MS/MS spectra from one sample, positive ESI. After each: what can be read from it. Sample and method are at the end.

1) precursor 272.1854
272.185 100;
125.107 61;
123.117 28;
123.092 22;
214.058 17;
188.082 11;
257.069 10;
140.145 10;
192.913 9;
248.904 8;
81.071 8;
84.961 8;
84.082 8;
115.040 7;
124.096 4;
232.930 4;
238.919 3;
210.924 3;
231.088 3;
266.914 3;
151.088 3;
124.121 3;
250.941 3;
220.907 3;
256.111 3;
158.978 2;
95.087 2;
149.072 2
C14H26NO4+; most likely C14H25NO4 as [M+H]+. No structure assigned. It comes off at 1.7 min.

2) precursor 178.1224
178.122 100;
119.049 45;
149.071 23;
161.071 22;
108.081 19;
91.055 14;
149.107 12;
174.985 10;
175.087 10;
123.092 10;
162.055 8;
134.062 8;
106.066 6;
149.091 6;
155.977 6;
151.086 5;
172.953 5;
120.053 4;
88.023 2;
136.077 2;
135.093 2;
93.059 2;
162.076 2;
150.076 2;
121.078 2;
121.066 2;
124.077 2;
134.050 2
C11H16NO+; most likely C11H15NO as [M+H]+. No structure assigned. It comes off at 1.8 min.

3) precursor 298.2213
89.060 100 [C4H9O2+];
103.039 94 [C4H7O3+];
123.092 74;
133.086 64;
149.071 63;
103.076 55 [C5H11O2+];
109.076 47;
87.045 43 [C4H7O2+];
117.055 40 [C5H9O3+];
253.164 39 [C11H25O6+ loss of C2H7N];
151.088 29;
253.132 29;
192.079 27;
263.116 23;
193.099 22;
150.075 19;
131.035 10 [C5H7O4+];
149.109 10;
177.114 10;
131.072 10 [C6H11O3+];
283.180 10;
210.089 8;
88.040 8;
106.066 8;
256.119 8;
254.116 8;
121.087 7 [C5H13O3+];
107.071 7 [C4H11O3+]
Tentative composition C13H32NO6+. This scan alone may not settle the call. It comes off at 1.8 min.

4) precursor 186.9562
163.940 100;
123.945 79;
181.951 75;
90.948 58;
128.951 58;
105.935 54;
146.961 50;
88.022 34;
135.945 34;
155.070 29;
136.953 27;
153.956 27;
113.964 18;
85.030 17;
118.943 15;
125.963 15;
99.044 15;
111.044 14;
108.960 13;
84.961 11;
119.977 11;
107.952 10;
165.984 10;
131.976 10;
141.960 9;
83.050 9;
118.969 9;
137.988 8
Reads as inorganic or metal-containing ion. It comes off at 1.8 min.

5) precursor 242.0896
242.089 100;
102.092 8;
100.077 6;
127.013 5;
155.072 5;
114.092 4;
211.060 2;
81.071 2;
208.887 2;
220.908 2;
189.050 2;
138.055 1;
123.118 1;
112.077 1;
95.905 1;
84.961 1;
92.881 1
Composition C11H13N3NaO2+; not identified further. This ion alone may not settle the call. It comes off at 1.8 min.

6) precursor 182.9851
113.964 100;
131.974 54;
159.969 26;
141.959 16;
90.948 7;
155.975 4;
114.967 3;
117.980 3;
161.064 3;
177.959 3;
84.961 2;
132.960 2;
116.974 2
Reads as inorganic or metal-containing ion. It comes off at 1.8 min.

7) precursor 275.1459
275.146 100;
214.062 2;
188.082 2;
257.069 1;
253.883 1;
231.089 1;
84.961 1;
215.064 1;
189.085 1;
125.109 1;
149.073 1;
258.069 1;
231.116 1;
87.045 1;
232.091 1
Tentative composition C11H24NaO6+. This ion alone may not settle the call. It comes off at 1.8 min.

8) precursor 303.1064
303.105 100 [C11H20NaO8+ precursor];
231.084 10 [C8H16NaO6+ loss of C3H4O2];
245.099 4 [C9H18NaO6+ loss of C2H2O2];
232.072 3;
275.114 3 [C10H20NaO7+ loss of CO];
100.077 2;
253.884 2;
145.075 1;
155.072 1;
263.908 1;
84.961 1;
257.104 1 [C10H18NaO6+ loss of CH2O2];
216.114 1;
259.083 1;
214.060 1;
177.009 1;
281.920 1;
114.092 1
Tentative composition C11H20NaO8+. This ion alone may not settle the call. It comes off at 1.8 min.

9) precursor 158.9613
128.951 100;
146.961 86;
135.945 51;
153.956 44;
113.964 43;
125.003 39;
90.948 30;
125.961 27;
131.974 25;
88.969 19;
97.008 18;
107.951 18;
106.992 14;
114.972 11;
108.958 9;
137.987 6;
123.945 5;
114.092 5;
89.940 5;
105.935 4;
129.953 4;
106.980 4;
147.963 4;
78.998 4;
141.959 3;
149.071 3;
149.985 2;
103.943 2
Reads as inorganic or metal-containing ion. It comes off at 1.8 min.

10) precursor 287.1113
287.111 100 [C12H16N4NaO3+ precursor];
200.043 44 [C8H7N3NaO2+ loss of C4H9NO];
179.000 31;
158.118 26;
114.092 14 [C6H12NO+];
271.026 8;
173.998 7;
116.965 6;
231.124 6;
134.974 5;
201.049 4;
205.990 4;
139.088 3 [C7H11N2O+];
258.023 3;
90.978 3 [C3NaO2+];
187.980 3;
276.034 3;
177.006 2;
160.991 2;
218.995 2;
192.010 2;
203.002 2;
237.911 2;
188.014 1;
189.994 1;
270.087 1;
176.986 1;
90.949 1
C12H16N4NaO3+; most likely C12H16N4O3 as [M+Na]+. No structure assigned. This ion alone may not settle the call. It comes off at 1.9 min.

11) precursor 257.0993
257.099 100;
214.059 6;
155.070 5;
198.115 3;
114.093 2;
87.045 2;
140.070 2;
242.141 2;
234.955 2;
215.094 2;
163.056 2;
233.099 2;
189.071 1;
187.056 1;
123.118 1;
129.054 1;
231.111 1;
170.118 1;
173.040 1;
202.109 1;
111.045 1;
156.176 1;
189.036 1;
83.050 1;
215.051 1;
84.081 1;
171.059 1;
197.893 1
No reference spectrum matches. No formula scored well. Precursor loses C5H8 to 189.036. Low-mass fragments fit 123.118 C9H15+, 87.045 C4H7O2+, 84.081 C5H10N+. It comes off at 1.9 min.

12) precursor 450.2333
155.070 100;
433.207 73 [C20H33O10+ loss of NH3];
173.081 22;
434.210 21;
217.107 14 [C10H17O5+];
111.045 10 [C6H7O2+];
389.180 9 [C18H29O9+ loss of C2H7NO];
156.076 8;
83.050 4 [C5H7O+];
129.056 4;
390.191 4;
261.135 3
Likely 1,4,7,14,17,20-hexaoxacyclohexacosane-8,13,21,26-tetrone, O=C1CCCCC(=O)OCCOCCOC(=O)CCCCC(=O)OCCOCCO1 (C20H32O10, [M+NH4]+). Class: Carboxylic acids and derivatives. It comes off at 1.9 min.
Structure candidates for C20H32O10 [M+NH4]+, most likely first: 1,4,7,14,17,20-hexaoxacyclohexacosane-8,13,21,26-tetrone, O=C1CCCCC(=O)OCCOCCOC(=O)CCCCC(=O)OCCOCCO1 74% | other 26%

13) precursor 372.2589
133.086 100;
89.060 93 [C4H9O2+];
327.201 68 [C14H31O8+ loss of C2H7N];
140.068 52;
103.040 35 [C4H7O3+];
177.113 33 [C8H17O4+];
87.045 17 [C4H7O2+];
328.210 17;
372.263 7 [C16H38NO8+ precursor];
90.064 7;
131.071 6 [C6H11O3+];
103.076 6 [C5H11O2+];
134.091 5;
175.099 5 [C8H15O4+];
107.072 5 [C4H11O3+];
123.093 5;
191.094 5 [C8H15O5+];
235.121 4;
221.106 4;
275.969 4;
129.858 3;
366.312 3;
221.141 3;
219.815 3;
117.056 3
C16H38NO8+; most likely C16H34O8 as [M+NH4]+. No structure assigned. Class: Organooxygen compounds. This scan alone may not settle the call. It comes off at 1.9 min.
Structure candidates for C16H34O8 [M+NH4]+, most likely first: CCOCCOCCOCCOCCOCCOCCOCCO 16% | other 84%

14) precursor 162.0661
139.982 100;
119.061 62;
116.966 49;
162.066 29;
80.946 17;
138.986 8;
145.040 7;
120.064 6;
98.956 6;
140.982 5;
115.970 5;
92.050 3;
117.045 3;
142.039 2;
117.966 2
C8H8N3O+; most likely C8H7N3O as [M+H]+. No structure assigned. Much of the strong signal is not assigned to this ion. It comes off at 1.9 min.

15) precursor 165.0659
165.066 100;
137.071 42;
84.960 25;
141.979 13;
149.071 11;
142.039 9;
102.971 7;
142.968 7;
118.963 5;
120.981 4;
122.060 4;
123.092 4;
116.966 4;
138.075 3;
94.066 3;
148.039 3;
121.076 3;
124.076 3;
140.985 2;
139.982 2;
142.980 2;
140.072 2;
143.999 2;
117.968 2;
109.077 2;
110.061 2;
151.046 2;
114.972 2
Tentative composition C8H9N2O2+. It comes off at 1.9 min.

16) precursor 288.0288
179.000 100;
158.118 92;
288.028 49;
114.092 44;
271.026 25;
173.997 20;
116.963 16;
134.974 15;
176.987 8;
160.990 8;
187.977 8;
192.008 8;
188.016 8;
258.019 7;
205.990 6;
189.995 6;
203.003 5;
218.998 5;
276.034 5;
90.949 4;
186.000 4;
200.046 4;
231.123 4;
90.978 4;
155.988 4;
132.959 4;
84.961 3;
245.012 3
Probably not a sample metabolite as such: iron adduct ion, FeC10H16O6+. It comes off at 1.9 min.

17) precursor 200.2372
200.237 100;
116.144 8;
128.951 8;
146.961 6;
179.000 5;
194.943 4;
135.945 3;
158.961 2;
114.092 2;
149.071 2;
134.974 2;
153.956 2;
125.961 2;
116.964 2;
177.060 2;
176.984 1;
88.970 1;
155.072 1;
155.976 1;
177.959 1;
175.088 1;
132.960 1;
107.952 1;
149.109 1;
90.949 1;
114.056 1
Tentative composition C13H30N+. It comes off at 1.9 min.

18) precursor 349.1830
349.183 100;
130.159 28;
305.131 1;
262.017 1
Composition C14H30NaO8+; not identified further. This ion alone may not settle the call. It comes off at 1.9 min.

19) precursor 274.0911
274.091 100 [C10H13N5NaO3+ precursor];
214.059 65 [C9H9N3NaO2+ loss of CH4N2O];
257.064 52 [C10H10N4NaO3+ loss of NH3];
188.079 42;
231.085 32 [C9H12N4NaO2+ loss of HNCO];
163.028 18;
215.062 8;
258.067 8;
126.091 6 [C7H12NO+];
232.088 5;
181.041 5;
119.003 4;
189.085 3;
125.108 3 [C7H13N2+];
114.092 2;
164.032 2;
100.992 2
Tentative composition C10H13N5NaO3+. It comes off at 1.9 min.

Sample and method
Source: Homo sapiens
Instrument: Q Exactive
Preparation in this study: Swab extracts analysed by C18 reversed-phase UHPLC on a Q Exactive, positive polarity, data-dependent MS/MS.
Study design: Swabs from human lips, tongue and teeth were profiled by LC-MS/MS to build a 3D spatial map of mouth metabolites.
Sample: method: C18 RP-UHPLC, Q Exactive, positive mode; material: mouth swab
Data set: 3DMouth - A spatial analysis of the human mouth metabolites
